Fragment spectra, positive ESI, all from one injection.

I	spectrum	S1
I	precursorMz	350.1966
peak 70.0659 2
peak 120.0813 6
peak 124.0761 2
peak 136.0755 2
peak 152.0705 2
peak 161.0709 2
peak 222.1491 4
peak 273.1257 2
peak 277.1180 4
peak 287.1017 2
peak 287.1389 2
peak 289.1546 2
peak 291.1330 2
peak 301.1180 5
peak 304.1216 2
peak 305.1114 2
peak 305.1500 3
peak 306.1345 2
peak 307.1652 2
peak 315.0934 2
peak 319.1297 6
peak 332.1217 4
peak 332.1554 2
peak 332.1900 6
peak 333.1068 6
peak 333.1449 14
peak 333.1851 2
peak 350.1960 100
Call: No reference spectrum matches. No formula scored well. Fragments with one fitting formula: 120.0813 C8H10N+, 70.0659 C4H8N+. Possible markers: 120.0813 (phenylalanine immonium), 70.0659 (proline immonium). It comes off at 213 s.

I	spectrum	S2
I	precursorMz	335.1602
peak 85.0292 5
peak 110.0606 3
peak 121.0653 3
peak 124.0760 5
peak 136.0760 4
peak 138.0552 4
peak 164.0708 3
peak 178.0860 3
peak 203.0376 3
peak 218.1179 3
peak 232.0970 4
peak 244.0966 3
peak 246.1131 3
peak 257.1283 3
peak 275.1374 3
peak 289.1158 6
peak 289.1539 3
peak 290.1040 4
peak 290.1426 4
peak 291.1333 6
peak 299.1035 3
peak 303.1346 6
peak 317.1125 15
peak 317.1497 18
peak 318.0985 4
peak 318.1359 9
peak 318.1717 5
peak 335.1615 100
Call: Best ion formula, uncertain: C17H23N2O5+. (p = 0.75). It comes off at 213 s.
Peak formulas, by exact mass: 85.0292 = C4H5O2+ | 110.0606 = C6H8NO+ | 121.0653 = C8H9O+ | 124.0760 = C7H10NO+ | 136.0760 = C8H10NO+ | 138.0552 = C7H8NO2+ | 164.0708 = C9H10NO2+ | 178.0860 = C10H12NO2+ | 218.1179 = C13H16NO2+ | 232.0970 = C13H14NO3+ | 244.0966 = C14H14NO3+ (loss of C3H9NO2) | 246.1131 = C14H16NO3+ (loss of C3H7NO2) | 257.1283 = C15H17N2O2+ (loss of C2H6O3) | 290.1040 = C15H16NO5+ (loss of C2H7N) | 303.1346 = C16H19N2O4+ (loss of CH4O) | 317.1497 = C17H21N2O4+ (loss of H2O) | 318.1359 = C17H20NO5+ (loss of NH3) | 335.1615 = C17H23N2O5+ (precursor)

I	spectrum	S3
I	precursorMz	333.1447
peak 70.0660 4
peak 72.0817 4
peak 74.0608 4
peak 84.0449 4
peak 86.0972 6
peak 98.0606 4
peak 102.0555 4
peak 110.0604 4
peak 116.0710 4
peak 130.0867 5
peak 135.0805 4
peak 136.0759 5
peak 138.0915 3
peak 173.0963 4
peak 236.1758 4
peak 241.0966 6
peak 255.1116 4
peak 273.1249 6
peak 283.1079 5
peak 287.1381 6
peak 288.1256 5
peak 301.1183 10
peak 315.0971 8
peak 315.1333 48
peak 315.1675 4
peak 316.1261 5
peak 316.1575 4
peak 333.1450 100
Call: Best ion formula, uncertain: C17H21N2O5+. This scan alone may not settle the call. It comes off at 214 s.

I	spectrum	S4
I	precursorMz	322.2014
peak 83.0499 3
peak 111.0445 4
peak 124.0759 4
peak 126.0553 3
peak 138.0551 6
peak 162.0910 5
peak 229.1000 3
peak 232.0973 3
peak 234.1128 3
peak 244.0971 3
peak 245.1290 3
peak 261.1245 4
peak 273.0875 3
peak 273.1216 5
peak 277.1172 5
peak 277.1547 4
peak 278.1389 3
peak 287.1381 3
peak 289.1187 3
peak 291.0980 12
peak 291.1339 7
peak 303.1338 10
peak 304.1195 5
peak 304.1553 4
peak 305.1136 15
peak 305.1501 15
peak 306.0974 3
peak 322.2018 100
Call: Best ion formula, uncertain: C18H28NO4+. It comes off at 215 s.

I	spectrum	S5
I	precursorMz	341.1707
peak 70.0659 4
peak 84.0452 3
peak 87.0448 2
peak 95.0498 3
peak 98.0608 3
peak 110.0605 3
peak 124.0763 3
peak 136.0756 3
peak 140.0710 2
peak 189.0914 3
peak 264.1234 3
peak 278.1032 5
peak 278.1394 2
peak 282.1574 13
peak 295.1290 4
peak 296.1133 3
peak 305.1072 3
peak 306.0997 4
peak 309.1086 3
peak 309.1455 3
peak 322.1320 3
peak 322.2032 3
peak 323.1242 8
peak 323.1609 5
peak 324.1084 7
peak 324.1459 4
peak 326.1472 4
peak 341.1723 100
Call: Best ion formula, uncertain: C16H25N2O6+. (p = 0.89). It comes off at 216 s.
Peak formulas, by exact mass: 70.0659 = C4H8N+ | 84.0452 = C4H6NO+ | 87.0448 = C4H7O2+ | 95.0498 = C6H7O+ | 98.0608 = C5H8NO+ | 110.0605 = C6H8NO+ | 124.0763 = C7H10NO+ | 136.0756 = C8H10NO+ | 140.0710 = C7H10NO2+ | 189.0914 = C12H13O2+ | 264.1234 = C14H18NO4+ (loss of C2H7NO2) | 278.1032 = C14H16NO5+ (loss of C2H9NO) | 278.1394 = C15H20NO4+ (loss of CH5NO2) | 282.1574 = C14H22N2O4+• | 295.1290 = C14H19N2O5+ (loss of C2H6O) | 296.1133 = C14H18NO6+ (loss of C2H7N) | 309.1455 = C15H21N2O5+ (loss of CH4O) | 323.1609 = C16H23N2O5+ (loss of H2O) | 324.1459 = C16H22NO6+ (loss of NH3) | 326.1472 = C15H22N2O6+• | 341.1723 = C16H25N2O6+ (precursor)

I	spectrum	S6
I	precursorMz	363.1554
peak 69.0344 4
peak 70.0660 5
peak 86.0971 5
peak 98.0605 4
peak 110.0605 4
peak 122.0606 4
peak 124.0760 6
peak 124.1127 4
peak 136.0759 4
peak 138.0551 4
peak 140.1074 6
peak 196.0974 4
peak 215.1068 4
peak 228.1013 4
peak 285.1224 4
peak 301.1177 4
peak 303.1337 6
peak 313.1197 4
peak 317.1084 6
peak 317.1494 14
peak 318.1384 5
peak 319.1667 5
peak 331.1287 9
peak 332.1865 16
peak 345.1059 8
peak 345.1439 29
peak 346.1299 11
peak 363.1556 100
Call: Ion C18H23N2O6+, likely [M+H]+ of C18H22N2O6; structure open. This scan alone may not settle the call. (p = 0.73). It comes off at 216 s.
Peak formulas, by exact mass: 69.0344 = C4H5O+ | 70.0660 = C4H8N+ | 86.0971 = C5H12N+ | 98.0605 = C5H8NO+ | 110.0605 = C6H8NO+ | 122.0606 = C7H8NO+ | 124.0760 = C7H10NO+ | 124.1127 = C8H14N+ | 136.0759 = C8H10NO+ | 138.0551 = C7H8NO2+ | 140.1074 = C8H14NO+ | 196.0974 = C10H14NO3+ | 215.1068 = C14H15O2+ | 228.1013 = C11H16O5+• | 285.1224 = C13H19NO6+• | 303.1337 = C16H19N2O4+ (loss of C2H4O2) | 313.1197 = C17H17N2O4+ (loss of CH6O2) | 317.1494 = C17H21N2O4+ (loss of CH2O2) | 319.1667 = C17H23N2O4+ (loss of CO2) | 331.1287 = C17H19N2O5+ (loss of CH4O) | 345.1439 = C18H21N2O5+ (loss of H2O) | 346.1299 = C18H20NO6+ (loss of NH3) | 363.1556 = C18H23N2O6+ (precursor)

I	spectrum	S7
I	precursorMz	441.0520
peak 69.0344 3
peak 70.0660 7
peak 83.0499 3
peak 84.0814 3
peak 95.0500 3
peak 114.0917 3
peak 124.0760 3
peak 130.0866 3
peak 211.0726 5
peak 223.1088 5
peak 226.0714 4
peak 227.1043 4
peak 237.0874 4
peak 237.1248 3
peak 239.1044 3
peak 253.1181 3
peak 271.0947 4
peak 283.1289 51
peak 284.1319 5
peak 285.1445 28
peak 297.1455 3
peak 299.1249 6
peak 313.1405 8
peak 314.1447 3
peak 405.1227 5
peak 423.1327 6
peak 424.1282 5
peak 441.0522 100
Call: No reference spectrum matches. No formula scored well. Fragments with one fitting formula: 95.0500 C6H7O+, 84.0814 C5H10N+, 83.0499 C5H7O+, 70.0660 C4H8N+, 69.0344 C4H5O+. It comes off at 216 s.

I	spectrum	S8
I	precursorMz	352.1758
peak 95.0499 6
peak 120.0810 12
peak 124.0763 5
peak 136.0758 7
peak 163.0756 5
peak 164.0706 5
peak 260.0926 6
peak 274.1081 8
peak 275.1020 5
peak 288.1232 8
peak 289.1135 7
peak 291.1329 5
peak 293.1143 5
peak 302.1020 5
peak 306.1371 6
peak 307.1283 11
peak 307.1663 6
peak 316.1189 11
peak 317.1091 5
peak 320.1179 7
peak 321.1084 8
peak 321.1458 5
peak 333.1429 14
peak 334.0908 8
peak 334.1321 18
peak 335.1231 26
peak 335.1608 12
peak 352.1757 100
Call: Best ion formula, uncertain: C18H26NO6+. This spectrum alone may not be enough to confirm it. It comes off at 217 s.

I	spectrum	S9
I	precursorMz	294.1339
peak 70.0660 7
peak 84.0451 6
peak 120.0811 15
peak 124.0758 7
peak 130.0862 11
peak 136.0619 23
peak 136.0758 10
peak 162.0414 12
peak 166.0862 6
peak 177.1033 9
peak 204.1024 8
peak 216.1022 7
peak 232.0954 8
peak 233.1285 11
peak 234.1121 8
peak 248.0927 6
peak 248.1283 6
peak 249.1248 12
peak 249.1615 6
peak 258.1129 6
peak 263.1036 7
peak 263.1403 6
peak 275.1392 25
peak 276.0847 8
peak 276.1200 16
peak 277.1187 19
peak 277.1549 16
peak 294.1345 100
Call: Ion C15H20NO5+, likely [M+H]+ of C15H19NO5; structure open. It comes off at 217 s.

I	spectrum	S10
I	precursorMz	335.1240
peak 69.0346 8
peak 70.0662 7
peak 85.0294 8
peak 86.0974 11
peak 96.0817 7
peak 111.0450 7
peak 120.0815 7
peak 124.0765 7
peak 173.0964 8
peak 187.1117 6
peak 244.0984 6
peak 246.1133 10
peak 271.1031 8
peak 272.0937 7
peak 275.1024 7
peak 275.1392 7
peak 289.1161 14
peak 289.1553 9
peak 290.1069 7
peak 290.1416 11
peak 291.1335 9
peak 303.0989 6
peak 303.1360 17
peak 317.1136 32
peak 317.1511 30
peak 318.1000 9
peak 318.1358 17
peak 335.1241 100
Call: Best ion formula, uncertain: C16H19N2O6+. (p = 0.63). It comes off at 217 s.
Peak formulas, by exact mass: 69.0346 = C4H5O+ | 70.0662 = C4H8N+ | 85.0294 = C4H5O2+ | 86.0974 = C5H12N+ | 96.0817 = C6H10N+ | 111.0450 = C6H7O2+ | 120.0815 = C8H10N+ | 124.0765 = C7H10NO+ | 173.0964 = C12H13O+ | 187.1117 = C13H15O+ | 244.0984 = C14H14NO3+ (loss of C2H5NO3) | 246.1133 = C14H16NO3+ (loss of C2H3NO3) | 272.0937 = C15H14NO4+ (loss of CH5NO2) | 275.1024 = C14H15N2O4+ (loss of C2H4O2) | 291.1335 = C15H19N2O4+ (loss of CO2) | 303.0989 = C15H15N2O5+ (loss of CH4O) | 317.1136 = C16H17N2O5+ (loss of H2O) | 318.1000 = C16H16NO6+ (loss of NH3) | 335.1241 = C16H19N2O6+ (precursor)

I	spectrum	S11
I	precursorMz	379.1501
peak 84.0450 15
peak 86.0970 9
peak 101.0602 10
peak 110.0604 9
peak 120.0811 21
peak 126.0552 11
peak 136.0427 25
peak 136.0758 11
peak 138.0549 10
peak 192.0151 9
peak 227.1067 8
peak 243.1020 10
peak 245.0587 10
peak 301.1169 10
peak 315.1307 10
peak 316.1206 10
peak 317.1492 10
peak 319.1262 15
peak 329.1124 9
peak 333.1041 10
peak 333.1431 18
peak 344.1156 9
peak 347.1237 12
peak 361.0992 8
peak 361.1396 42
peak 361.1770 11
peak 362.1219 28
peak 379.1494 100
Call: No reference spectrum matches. No formula scored well. Precursor loses H2O to 361.1396, CH4O to 347.1237. Fragments with one fitting formula: 120.0811 C8H10N+, 101.0602 C5H9O2+, 86.0970 C5H12N+, 84.0450 C4H6NO+. Possible markers: 120.0811 (phenylalanine immonium), 86.0970 (leucine or isoleucine immonium), 84.0450 (glutamate or glutamine fragment). It comes off at 217 s.

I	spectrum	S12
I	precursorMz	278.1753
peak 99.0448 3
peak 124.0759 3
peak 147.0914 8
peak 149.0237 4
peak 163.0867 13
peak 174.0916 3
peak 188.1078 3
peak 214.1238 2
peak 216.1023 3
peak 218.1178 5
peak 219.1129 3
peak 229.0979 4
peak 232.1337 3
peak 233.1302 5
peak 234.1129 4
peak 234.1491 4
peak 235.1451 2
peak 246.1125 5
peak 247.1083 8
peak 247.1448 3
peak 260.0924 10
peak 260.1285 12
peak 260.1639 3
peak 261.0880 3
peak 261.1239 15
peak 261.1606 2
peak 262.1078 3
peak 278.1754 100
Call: Best ion formula, uncertain: C16H24NO3+. It comes off at 218 s.

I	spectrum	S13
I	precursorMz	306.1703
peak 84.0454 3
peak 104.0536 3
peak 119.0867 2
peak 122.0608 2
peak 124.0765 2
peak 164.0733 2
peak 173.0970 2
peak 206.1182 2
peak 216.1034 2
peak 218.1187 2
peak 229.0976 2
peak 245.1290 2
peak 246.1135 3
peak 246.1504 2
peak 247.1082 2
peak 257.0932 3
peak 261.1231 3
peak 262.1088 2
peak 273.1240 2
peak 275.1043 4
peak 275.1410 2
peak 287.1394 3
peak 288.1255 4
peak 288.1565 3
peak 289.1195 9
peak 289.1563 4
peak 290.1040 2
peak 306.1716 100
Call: Best ion formula, uncertain: C17H24NO4+. It comes off at 220 s.

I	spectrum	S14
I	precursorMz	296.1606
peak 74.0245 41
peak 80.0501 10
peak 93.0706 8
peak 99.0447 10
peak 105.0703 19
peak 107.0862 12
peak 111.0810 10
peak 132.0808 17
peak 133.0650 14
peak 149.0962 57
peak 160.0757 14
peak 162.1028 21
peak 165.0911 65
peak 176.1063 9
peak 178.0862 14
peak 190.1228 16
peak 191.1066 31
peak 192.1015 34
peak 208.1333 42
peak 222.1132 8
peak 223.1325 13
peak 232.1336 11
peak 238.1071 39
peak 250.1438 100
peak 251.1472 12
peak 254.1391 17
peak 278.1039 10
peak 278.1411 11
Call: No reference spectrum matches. Candidate ion formulas, none certain: C14H22N3O4+ (91% of fragment height). Fragments with one fitting formula: 162.1028 C9H12N3+, 132.0808 C9H10N+, 111.0810 C7H11O+, 107.0862 C8H11+, 105.0703 C8H9+, 99.0447 C5H7O2+, 93.0706 C7H9+, 80.0501 C5H6N+, 74.0245 C2H4NO2+. It comes off at 220 s.

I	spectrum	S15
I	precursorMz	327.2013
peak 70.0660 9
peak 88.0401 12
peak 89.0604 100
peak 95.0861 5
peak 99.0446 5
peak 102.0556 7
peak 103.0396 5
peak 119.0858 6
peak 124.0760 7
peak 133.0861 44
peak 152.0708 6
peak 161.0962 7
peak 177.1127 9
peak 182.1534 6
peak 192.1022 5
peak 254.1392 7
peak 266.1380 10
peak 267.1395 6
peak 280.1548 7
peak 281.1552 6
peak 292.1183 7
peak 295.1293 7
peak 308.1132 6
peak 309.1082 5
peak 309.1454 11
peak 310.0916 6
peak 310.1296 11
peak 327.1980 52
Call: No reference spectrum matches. No formula scored well. Fragments with one fitting formula: 119.0858 C9H11+, 103.0396 C4H7O3+, 102.0556 C4H8NO2+, 99.0446 C5H7O2+, 95.0861 C7H11+, 89.0604 C4H9O2+, 88.0401 C3H6NO2+, 70.0660 C4H8N+. Possible markers: 89.0604 (polyethylene glycol unit). It comes off at 221 s.

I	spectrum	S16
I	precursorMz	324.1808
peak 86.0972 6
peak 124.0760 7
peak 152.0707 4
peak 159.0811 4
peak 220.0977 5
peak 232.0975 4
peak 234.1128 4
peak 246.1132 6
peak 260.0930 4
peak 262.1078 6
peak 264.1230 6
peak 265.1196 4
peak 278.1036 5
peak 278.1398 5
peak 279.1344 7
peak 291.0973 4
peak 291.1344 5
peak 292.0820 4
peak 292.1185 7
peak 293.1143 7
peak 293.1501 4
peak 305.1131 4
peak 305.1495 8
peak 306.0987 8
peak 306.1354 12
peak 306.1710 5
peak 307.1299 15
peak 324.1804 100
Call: Best ion formula, uncertain: C17H26NO5+. This ion alone may not settle the call. It comes off at 221 s.

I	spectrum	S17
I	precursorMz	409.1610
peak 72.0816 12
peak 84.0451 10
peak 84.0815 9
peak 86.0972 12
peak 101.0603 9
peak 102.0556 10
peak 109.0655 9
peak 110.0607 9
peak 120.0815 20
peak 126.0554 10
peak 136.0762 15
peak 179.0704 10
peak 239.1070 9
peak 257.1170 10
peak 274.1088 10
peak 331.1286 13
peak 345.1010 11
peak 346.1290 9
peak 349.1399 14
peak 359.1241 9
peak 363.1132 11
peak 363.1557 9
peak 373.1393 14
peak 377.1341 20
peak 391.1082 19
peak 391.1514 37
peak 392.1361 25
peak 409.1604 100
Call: Best ion formula, uncertain: C19H25N2O8+. This scan alone may not settle the call. (p = 0.77). It comes off at 221 s.
Peak formulas, by exact mass: 72.0816 = C4H10N+ | 84.0451 = C4H6NO+ | 84.0815 = C5H10N+ | 86.0972 = C5H12N+ | 101.0603 = C5H9O2+ | 102.0556 = C4H8NO2+ | 109.0655 = C7H9O+ | 110.0607 = C6H8NO+ | 120.0815 = C8H10N+ | 126.0554 = C6H8NO2+ | 136.0762 = C8H10NO+ | 179.0704 = C10H11O3+ | 239.1070 = C16H15O2+ | 257.1170 = C16H17O3+ | 274.1088 = C15H16NO4+ | 331.1286 = C17H19N2O5+ (loss of C2H6O3) | 346.1290 = C18H20NO6+ (loss of CH5NO2) | 349.1399 = C17H21N2O6+ (loss of C2H4O2) | 359.1241 = C18H19N2O6+ (loss of CH6O2) | 363.1557 = C18H23N2O6+ (loss of CH2O2) | 373.1393 = C19H21N2O6+ (loss of 2 H2O) | 377.1341 = C18H21N2O7+ (loss of CH4O) | 391.1514 = C19H23N2O7+ (loss of H2O) | 392.1361 = C19H22NO8+ (loss of NH3) | 409.1604 = C19H25N2O8+ (precursor)

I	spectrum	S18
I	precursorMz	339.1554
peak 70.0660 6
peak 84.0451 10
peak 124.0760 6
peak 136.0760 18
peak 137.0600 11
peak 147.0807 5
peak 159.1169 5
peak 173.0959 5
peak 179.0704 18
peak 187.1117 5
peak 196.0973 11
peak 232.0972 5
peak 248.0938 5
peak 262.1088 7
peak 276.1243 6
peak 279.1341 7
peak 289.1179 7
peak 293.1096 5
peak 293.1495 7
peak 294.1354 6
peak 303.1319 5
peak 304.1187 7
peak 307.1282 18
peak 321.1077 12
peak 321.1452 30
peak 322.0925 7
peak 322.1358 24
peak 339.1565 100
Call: Ion C16H23N2O6+, likely [M+H]+ of C16H22N2O6; structure open. (p = 0.81). It comes off at 222 s.
Peak formulas, by exact mass: 70.0660 = C4H8N+ | 84.0451 = C4H6NO+ | 124.0760 = C7H10NO+ | 136.0760 = C8H10NO+ | 137.0600 = C8H9O2+ | 147.0807 = C10H11O+ | 159.1169 = C12H15+ | 173.0959 = C12H13O+ | 179.0704 = C10H11O3+ | 187.1117 = C13H15O+ | 196.0973 = C10H14NO3+ | 232.0972 = C13H14NO3+ | 248.0938 = C13H14NO4+ (loss of C3H9NO2) | 262.1088 = C14H16NO4+ (loss of C2H7NO2) | 276.1243 = C15H18NO4+ (loss of CH5NO2) | 279.1341 = C14H19N2O4+ (loss of C2H4O2) | 289.1179 = C15H17N2O4+ (loss of CH6O2) | 293.1495 = C15H21N2O4+ (loss of CH2O2) | 294.1354 = C15H20NO5+ (loss of CH3NO) | 304.1187 = C16H18NO5+ (loss of H2O + NH3) | 321.1452 = C16H21N2O5+ (loss of H2O) | 339.1565 = C16H23N2O6+ (precursor)

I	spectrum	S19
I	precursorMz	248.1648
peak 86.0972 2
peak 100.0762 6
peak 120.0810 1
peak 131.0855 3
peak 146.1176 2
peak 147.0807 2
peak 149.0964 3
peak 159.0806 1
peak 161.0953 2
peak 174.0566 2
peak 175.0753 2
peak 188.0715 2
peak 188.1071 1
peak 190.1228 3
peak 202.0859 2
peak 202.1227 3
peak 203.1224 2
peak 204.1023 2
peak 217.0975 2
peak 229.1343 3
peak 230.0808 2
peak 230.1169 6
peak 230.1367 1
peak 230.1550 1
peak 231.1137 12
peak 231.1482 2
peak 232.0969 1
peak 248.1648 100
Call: Best ion formula, uncertain: C15H22NO2+. It comes off at 223 s.

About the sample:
Source given for the study: environmental samples
Method: laboratory 12
Material: marine dissolved organic matter, PPL extract
Extract: PPL solid-phase extraction
Dataset: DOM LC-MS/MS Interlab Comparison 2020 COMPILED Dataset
